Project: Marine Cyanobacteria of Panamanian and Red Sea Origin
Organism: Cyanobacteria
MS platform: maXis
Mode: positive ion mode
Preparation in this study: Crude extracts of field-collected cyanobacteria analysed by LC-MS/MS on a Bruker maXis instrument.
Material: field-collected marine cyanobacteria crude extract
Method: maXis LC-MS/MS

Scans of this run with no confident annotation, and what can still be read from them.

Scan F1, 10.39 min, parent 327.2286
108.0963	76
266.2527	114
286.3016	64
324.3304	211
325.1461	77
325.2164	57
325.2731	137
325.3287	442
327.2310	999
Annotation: The ion is C20H32NaO2+. Another ion of the same compound would help confirm this.

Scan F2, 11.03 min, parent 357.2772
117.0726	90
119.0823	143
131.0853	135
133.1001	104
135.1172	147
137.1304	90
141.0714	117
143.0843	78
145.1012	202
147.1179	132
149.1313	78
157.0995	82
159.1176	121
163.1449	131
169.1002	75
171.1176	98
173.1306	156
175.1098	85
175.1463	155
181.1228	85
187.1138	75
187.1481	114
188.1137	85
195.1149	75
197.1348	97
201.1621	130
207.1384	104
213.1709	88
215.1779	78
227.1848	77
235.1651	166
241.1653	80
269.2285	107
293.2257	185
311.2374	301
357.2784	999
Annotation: Ion formula probably C24H37O2+.
Peak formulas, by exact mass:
  m/z 131.0853 C10H11+
  m/z 133.1001 C10H13+
  m/z 135.1172 C10H15+
  m/z 141.0714 C11H9+
  m/z 143.0843 C11H11+
  m/z 145.1012 C11H13+
  m/z 147.1179 C11H15+
  m/z 149.1313 C11H17+
  m/z 157.0995 C12H13+
  m/z 159.1176 C12H15+
  m/z 169.1002 C13H13+
  m/z 171.1176 C13H15+
  m/z 173.1306 C13H17+
  m/z 175.1098 C12H15O+
  m/z 175.1463 C13H19+
  m/z 181.1228 C11H17O2+
  m/z 187.1138 C13H15O+
  m/z 187.1481 C14H19+
  m/z 195.1149 C15H15+
  m/z 197.1348 C15H17+
  m/z 201.1621 C15H21+
  m/z 207.1384 C13H19O2+
  m/z 215.1779 C16H23+
  m/z 269.2285 C20H29+ loss of C4H8O2
  m/z 293.2257 C22H29+ loss of C2H8O2
  m/z 311.2374 C22H31O+ loss of C2H6O
  m/z 357.2784 C24H37O2+ precursor

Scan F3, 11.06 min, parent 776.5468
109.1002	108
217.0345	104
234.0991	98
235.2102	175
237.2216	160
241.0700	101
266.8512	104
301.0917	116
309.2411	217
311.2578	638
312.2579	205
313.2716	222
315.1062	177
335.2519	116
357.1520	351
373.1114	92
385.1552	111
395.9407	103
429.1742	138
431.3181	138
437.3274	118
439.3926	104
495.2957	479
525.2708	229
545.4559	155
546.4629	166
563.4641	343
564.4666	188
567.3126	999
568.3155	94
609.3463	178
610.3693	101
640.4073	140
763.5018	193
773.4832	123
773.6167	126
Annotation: Ion formula probably C41H79NO10P+.
Peak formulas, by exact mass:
  m/z 109.1002 C8H13+
  m/z 217.0345 C8H9O7+
  m/z 234.0991 C9H16NO6+
  m/z 237.2216 C16H29O+
  m/z 241.0700 C11H13O6+
  m/z 309.2411 C19H33O3+
  m/z 311.2578 C19H35O3+
  m/z 313.2716 C19H37O3+
  m/z 437.3274 C26H45O5+
  m/z 545.4559 C35H61O4+
  m/z 610.3693 C29H57NO10P+

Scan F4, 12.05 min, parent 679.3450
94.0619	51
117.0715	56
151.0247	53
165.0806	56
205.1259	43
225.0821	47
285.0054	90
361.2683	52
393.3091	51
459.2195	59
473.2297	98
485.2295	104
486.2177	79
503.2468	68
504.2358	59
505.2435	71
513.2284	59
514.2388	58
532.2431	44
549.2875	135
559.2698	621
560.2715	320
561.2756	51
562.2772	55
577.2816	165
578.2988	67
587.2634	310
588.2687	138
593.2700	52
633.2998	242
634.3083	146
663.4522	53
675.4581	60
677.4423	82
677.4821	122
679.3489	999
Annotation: Ion formula probably C40H47N4O6+.
Peak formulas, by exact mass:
  m/z 117.0715 C9H9+
  m/z 225.0821 C5H13N4O6+
  m/z 513.2284 C32H33O6+
  m/z 559.2698 C35H35N4O3+
  m/z 577.2816 C35H37N4O4+
  m/z 578.2988 C36H40N3O4+
  m/z 633.2998 C39H41N2O6+ loss of CH6N2
  m/z 679.3489 C40H47N4O6+ precursor

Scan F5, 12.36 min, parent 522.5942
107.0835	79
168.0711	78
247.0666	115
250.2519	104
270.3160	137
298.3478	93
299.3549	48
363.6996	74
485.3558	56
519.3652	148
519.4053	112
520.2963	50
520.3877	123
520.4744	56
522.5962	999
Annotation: Ion formula probably C36H76N+. This spectrum alone may not be enough to confirm it.

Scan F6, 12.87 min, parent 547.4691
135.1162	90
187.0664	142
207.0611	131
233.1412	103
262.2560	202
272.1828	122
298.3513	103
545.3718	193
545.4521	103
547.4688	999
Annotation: Ion formula probably C35H63O4+. Another ion of the same compound would help confirm this.
